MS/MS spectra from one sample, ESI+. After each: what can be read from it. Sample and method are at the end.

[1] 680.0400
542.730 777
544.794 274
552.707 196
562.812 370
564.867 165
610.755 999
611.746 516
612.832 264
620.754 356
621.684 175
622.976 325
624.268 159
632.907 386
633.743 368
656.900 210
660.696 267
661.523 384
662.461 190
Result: Likely inorganic or metal-containing ion. Retention time: 48.7 min.

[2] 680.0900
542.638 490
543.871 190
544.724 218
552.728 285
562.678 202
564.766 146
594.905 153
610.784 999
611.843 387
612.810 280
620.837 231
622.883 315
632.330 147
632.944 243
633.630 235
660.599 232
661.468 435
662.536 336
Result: Likely inorganic or metal-containing ion. Retention time: 49.3 min.

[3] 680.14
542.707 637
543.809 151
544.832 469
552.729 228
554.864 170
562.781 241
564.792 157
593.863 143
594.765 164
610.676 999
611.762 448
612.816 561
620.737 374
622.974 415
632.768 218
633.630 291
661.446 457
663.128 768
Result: Likely inorganic or metal-containing ion. Retention time: 53.6 min.

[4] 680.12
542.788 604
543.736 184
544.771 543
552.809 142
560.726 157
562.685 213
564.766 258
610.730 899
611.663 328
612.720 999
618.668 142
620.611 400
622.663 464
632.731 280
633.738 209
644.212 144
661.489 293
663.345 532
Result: Likely inorganic or metal-containing ion. Retention time: 56.0 min.

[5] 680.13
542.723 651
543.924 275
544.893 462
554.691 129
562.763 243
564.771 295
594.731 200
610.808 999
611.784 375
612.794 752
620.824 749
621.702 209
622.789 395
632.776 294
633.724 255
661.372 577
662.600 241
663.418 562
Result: Likely inorganic or metal-containing ion. Retention time: 57.0 min.

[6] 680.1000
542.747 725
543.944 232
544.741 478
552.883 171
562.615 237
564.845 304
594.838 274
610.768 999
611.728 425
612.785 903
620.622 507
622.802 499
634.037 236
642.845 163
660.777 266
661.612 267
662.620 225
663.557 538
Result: Likely inorganic or metal-containing ion. Retention time: 57.2 min.

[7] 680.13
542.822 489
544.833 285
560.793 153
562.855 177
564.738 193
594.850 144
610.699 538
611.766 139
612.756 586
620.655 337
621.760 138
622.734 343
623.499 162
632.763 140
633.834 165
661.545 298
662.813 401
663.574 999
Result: Likely inorganic or metal-containing ion. Retention time: 60.9 min.

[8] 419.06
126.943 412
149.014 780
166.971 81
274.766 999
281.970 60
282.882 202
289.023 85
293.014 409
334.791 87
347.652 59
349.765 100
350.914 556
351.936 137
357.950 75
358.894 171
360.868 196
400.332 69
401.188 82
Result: Likely inorganic or metal-containing ion. Retention time: 61.2 min.

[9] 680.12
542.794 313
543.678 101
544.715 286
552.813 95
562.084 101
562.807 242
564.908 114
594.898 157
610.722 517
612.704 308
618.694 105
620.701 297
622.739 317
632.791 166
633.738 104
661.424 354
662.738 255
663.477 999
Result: Likely inorganic or metal-containing ion. Retention time: 61.4 min.

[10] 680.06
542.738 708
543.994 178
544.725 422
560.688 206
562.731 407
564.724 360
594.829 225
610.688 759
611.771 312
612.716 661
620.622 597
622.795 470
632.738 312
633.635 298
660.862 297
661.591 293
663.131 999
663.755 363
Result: Likely inorganic or metal-containing ion. Retention time: 62.8 min.

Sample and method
Organism: Prochlorococcus marinus
Instrument: LTQ XL
Preparation in this study: Total lipid extract of culture; LTQ XL mass spectrometry, positive ion mode.
This injection: strain: MIT 9215; extract: total lipid extract; method: LTQ XL, positive mode; material: culture cells
Project: Prochlorococcus marinus str. MIT 9215 TLE positive mode
